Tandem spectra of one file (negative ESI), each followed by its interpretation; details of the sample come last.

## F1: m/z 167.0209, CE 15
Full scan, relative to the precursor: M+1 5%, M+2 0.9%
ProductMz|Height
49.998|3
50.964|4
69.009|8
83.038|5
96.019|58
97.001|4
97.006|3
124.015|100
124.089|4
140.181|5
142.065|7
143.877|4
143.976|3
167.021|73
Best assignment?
[M-H]- of C5H4N4O3, probably Uric acid, O=c1[nH]c(=O)c2[nH]c(O)nc2[nH]1. Class: Imidazopyrimidines. Estimated probability 0.71. It comes off at 52 s.
Peak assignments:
- 69.009 = C2HN2O- (C3H2N2O2 lost)
- 96.019 = C3H2N3O- (C2HNO2 lost)
- 124.015 = C4H2N3O2- (HNCO lost)
- 167.021 = C5H3N4O3- precursor
Possible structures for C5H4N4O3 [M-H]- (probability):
- Uric acid, O=c1[nH]c(=O)c2[nH]c(O)nc2[nH]1 0.71
- none of these 0.29

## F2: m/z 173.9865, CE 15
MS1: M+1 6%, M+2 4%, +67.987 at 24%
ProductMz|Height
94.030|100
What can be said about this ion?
Likely formula C5H5NO4S ([M-H]-, ion C5H4NO4S-). Estimated probability 0.90. It comes off at 54 s.
Peak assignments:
- 94.030 = C5H4NO- (SO3 lost)

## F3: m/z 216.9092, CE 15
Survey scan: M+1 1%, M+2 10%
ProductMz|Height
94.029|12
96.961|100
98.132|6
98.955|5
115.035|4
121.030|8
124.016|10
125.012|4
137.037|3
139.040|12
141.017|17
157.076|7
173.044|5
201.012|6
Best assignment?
Reads as inorganic or metal-containing ion. This scan alone may not settle the call. Estimated probability 0.78. It comes off at 57 s.

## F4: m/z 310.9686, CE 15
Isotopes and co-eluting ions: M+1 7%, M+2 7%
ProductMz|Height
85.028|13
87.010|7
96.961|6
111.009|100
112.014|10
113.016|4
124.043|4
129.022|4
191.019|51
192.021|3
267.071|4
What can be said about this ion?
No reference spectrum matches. No formula scored well. It comes off at 61 s.

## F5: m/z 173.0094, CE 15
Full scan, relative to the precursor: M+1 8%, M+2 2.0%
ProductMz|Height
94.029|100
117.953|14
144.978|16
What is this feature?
Best ion formula, uncertain: C6H5O6-. This scan alone may not settle the call. Much of the strong signal is not assigned to this ion. It comes off at 62 s.

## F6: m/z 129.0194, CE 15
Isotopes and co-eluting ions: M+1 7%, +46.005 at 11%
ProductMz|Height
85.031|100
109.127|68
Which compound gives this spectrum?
The ion is C5H5O4-. This scan alone may not settle the call. It comes off at 65 s.

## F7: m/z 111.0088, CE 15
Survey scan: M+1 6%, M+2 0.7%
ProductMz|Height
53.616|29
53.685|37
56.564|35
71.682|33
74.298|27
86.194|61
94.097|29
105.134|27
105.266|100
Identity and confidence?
The ion is C5H3O3-. This scan alone may not settle the call. Much of the strong signal is not assigned to this ion. It comes off at 67 s.

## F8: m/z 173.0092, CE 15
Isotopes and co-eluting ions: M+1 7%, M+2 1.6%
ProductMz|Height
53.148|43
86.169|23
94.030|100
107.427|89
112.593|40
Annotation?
Best ion formula, uncertain: C6H5O6-. This scan alone may not settle the call. Much of the strong signal is not assigned to this ion. It comes off at 69 s.

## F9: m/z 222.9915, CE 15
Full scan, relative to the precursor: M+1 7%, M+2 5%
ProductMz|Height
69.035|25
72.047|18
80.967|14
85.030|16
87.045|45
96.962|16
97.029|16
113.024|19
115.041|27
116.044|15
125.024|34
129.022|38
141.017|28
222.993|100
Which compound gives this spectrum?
Best ion formula, uncertain: C6H7O7S-. It comes off at 71 s.

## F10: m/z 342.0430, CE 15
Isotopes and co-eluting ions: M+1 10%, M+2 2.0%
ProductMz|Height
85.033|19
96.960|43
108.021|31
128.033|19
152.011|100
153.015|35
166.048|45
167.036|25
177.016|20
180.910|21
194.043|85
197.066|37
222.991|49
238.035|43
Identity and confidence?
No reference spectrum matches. No formula scored well. It comes off at 74 s.

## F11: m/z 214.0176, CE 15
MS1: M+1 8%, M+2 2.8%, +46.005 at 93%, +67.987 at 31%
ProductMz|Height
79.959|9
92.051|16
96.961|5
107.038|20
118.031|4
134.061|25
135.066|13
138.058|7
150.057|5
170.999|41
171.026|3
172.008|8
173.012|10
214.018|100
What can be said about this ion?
[M-H]- of C8H9NO4S, probably 4-acetamidobenzenesulfonic acid, CC(=O)Nc1ccc(S(=O)(=O)O)cc1. Estimated probability 0.72. It comes off at 75 s.
Peak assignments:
- 92.051 = C6H6N-
- 96.961 = HO4S-
- 134.061 = C8H8NO- (*c1ccc(NC(C)=O)cc1)
- 150.057 = C8H8NO2- (O2S lost)
- 172.008 = C6H6NO3S- (C2H2O lost)
- 214.018 = C8H8NO4S- precursor
Possible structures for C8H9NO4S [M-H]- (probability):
- 4-acetamidobenzenesulfonic acid, CC(=O)Nc1ccc(S(=O)(=O)O)cc1 0.72
- none of these 0.28

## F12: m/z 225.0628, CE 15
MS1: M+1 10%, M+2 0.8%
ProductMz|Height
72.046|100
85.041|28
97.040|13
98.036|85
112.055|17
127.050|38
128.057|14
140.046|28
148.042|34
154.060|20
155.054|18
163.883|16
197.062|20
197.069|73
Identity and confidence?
Likely formula C8H10N4O4 ([M-H]-, ion C8H9N4O4-). Estimated probability 0.90. It comes off at 80 s.
Peak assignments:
- 72.046 = C3H6NO-
- 85.041 = C3H5N2O-
- 97.040 = C4H5N2O-
- 98.036 = C3H4N3O-
- 127.050 = C5H7N2O2- (C3H2N2O2 lost)
- 140.046 = C5H6N3O2- (C3H3NO2 lost)
- 197.069 = C7H9N4O3- (CO lost)
Possible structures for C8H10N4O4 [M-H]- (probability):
- 5-Acetylamino-6-formylamino-3-methyluracil, CC(=O)Nc1c(NC=O)[nH]c(=O)n(C)c1=O 0.50
- CC(=O)Nc1[nH]c(=O)n(C)c(=O)c1NC=O 0.03
- CC(=O)N1C(=O)NC2C1NC(=O)N2C(C)=O 0.03
- none of these 0.44

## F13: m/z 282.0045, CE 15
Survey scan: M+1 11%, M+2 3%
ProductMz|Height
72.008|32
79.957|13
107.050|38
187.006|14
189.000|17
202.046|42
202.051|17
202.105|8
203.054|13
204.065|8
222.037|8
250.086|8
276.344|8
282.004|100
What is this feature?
The ion is C9H9NNaO6S-. Another ion of the same compound would help confirm this. It comes off at 80 s.

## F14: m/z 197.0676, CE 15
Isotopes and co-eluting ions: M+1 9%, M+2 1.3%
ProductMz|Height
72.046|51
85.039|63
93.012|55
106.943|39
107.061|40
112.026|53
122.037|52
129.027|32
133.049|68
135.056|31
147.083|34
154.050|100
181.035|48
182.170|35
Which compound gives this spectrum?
Best ion formula, uncertain: C7H9N4O3-. May be an in-source fragment. It comes off at 83 s.

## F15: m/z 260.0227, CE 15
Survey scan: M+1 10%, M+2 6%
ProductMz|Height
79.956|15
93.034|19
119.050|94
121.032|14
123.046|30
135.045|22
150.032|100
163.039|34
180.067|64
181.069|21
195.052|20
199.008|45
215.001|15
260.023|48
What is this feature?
[M-H]- of C9H11NO6S, probably tyrosine O-sulfate, NC(Cc1ccc(OS(=O)(=O)O)cc1)C(=O)O. Class: Carboxylic acids and derivatives. Estimated probability 0.71. It comes off at 84 s.
Peak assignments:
- 93.034 = C6H5O-
- 119.050 = C8H7O-
- 123.046 = C7H7O2-
- 135.045 = C8H7O2-
- 180.067 = C9H10NO3- (*Oc1ccc(CC(N)C(=O)O)cc1)
- 199.008 = C8H7O4S- (CH3NO2 lost)
- 215.001 = C8H7O5S- (CH3NO lost)
- 260.023 = C9H10NO6S- precursor
Possible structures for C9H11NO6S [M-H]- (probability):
- tyrosine O-sulfate, NC(Cc1ccc(OS(=O)(=O)O)cc1)C(=O)O 0.71
- none of these 0.29

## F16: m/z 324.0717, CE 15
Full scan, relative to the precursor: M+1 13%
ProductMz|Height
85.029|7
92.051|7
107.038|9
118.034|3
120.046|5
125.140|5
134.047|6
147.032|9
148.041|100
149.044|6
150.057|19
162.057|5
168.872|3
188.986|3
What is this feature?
Best ion formula, uncertain: C14H14NO8-. Estimated probability 0.74. It comes off at 88 s.
Peak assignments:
- 85.029 = C4H5O2-
- 92.051 = C6H6N-
- 120.046 = C7H6NO-
- 134.047 = C4H8NO4-
- 148.041 = C8H6NO2-
- 150.057 = C8H8NO2-
- 162.057 = C9H8NO2-

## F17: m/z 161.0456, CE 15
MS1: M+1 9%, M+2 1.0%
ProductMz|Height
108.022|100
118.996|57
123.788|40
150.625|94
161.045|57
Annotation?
The ion is C6H9O5-. This scan alone may not settle the call. Much of the strong signal is not assigned to this ion. It comes off at 90 s.

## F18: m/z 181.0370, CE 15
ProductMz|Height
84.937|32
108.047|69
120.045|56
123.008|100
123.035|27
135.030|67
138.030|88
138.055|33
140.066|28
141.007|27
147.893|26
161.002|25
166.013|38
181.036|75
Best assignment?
Best ion formula, uncertain: C6H5N4O3-. It comes off at 91 s.

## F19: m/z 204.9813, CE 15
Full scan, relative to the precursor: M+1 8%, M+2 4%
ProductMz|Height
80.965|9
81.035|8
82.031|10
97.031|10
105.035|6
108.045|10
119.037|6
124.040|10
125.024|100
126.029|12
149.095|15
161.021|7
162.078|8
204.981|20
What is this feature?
Likely formula C6H6O6S ([M-H]-, ion C6H5O6S-). Class: Organic sulfuric acids and derivatives. This scan alone may not settle the call. Estimated probability 0.93. It comes off at 93 s.
Peak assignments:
- 80.965 = HO3S-
- 81.035 = C5H5O-
- 97.031 = C5H5O2-
- 125.024 = C6H5O3- (SO3 lost)
- 204.981 = C6H5O6S- precursor
Possible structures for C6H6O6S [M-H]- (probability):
- Pyrogallol-2-O-sulfate, O=S(=O)(O)Oc1c(O)cccc1O 0.06
- 4-hydroxycatechol sulfate, O=S(=O)(O)Oc1cc(O)ccc1O 0.06
- Pyrogallol-1-O-sulphate, O=S(=O)(O)Oc1cccc(O)c1O 0.04
- (3,4-dihydroxyphenyl) hydrogen sulfate, O=S(=O)(O)Oc1ccc(O)c(O)c1 (in silico) 0.03
- none of these 0.81

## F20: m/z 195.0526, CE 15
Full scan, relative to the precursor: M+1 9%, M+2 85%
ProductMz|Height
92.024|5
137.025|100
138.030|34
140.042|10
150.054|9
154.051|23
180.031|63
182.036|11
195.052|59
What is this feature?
Likely formula C7H8N4O3 ([M-H]-, ion C7H7N4O3-). It comes off at 97 s.

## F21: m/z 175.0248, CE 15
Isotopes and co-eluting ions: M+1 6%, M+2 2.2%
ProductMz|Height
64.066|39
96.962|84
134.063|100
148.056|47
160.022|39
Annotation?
The ion is C6H7O6-. This scan alone may not settle the call. Much of the strong signal is not assigned to this ion. It comes off at 110 s.

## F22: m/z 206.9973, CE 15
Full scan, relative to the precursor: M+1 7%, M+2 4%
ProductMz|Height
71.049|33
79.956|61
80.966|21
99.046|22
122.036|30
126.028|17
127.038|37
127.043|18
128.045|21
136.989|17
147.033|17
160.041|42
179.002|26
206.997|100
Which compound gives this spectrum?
Best ion formula, uncertain: C6H7O6S-. Much of the strong signal is not assigned to this ion. It comes off at 118 s.

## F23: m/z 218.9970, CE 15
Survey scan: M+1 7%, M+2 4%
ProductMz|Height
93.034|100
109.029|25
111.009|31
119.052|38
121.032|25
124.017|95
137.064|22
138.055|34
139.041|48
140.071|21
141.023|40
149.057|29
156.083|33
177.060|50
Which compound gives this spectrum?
Best ion formula, uncertain: C7H7O6S-. Much of the strong signal is not assigned to this ion. It comes off at 122 s.

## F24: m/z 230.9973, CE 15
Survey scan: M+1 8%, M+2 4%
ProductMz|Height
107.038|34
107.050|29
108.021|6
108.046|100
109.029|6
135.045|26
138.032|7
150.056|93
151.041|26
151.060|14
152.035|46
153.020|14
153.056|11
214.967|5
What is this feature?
Likely formula C8H8O6S ([M-H]-, ion C8H7O6S-). Much of the strong signal is not assigned to this ion. It comes off at 125 s.

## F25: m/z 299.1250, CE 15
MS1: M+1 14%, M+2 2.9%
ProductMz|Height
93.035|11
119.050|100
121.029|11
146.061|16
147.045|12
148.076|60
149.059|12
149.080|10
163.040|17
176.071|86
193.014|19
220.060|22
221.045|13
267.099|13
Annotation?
Likely formula C13H20N2O6 ([M-H]-, ion C13H19N2O6-). This scan alone may not settle the call. Estimated probability 0.89. It comes off at 126 s.
Peak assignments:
- 93.035 = C6H5O-
- 119.050 = C8H7O-
- 121.029 = C7H5O2-
- 146.061 = C9H8NO-
- 147.045 = C9H7O2-
- 148.076 = C9H10NO-
- 163.040 = C9H7O3-
- 176.071 = C10H10NO2-
- 221.045 = C11H9O5- (C2H10N2O lost)
- 267.099 = C12H15N2O5- (CH4O lost)

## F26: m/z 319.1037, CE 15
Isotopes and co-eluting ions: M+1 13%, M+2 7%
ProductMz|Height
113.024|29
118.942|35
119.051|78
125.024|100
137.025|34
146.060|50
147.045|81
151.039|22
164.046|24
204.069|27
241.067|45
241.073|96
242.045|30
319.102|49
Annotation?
Best ion formula, uncertain: C13H19O9-. This scan alone may not settle the call. Estimated probability 0.80. It comes off at 127 s.
Peak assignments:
- 113.024 = C5H5O3-
- 119.051 = C8H7O-
- 125.024 = C6H5O3-
- 137.025 = C7H5O3-
- 147.045 = C9H7O2-
- 151.039 = C8H7O3-
- 241.073 = C11H13O6- (C2H6O3 lost)
- 319.102 = C13H19O9- precursor

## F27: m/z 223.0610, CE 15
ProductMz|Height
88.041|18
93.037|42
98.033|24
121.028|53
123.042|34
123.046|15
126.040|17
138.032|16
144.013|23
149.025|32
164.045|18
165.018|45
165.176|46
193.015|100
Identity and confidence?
The ion is C11H11O5-. It comes off at 131 s.

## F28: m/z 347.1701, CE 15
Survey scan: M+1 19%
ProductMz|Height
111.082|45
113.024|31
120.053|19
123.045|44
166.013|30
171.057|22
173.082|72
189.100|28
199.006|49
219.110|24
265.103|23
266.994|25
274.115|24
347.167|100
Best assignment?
The ion at 173.082 would be the monomer if this is a proton-bound dimer. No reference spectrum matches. No formula scored well. It comes off at 139 s.

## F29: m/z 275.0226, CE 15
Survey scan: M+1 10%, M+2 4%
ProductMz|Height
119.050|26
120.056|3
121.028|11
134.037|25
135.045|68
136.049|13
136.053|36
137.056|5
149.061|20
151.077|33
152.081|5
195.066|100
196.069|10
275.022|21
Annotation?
[M-H]- of C10H12O7S; a weak lead is Dihydro-ferulic acid sulfate, COc1cc(CCC(=O)O)ccc1OS(=O)(=O)O or something close to it. Estimated probability 0.70. It comes off at 142 s.
Peak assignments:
- 119.050 = C8H7O-
- 121.028 = C7H5O2-
- 135.045 = C8H7O2-
- 149.061 = C9H9O2-
- 151.077 = C9H11O2-
- 195.066 = C10H11O4- (SO3 lost)
- 275.022 = C10H11O7S- precursor
Possible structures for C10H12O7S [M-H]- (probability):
- Dihydro-ferulic acid sulfate, COc1cc(CCC(=O)O)ccc1OS(=O)(=O)O 0.23
- COc1ccc(CCC(=O)O)cc1OS(=O)(=O)O 0.09
- none of these 0.68

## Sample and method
Mass spectrometer: Waters SYNAPT G2-S
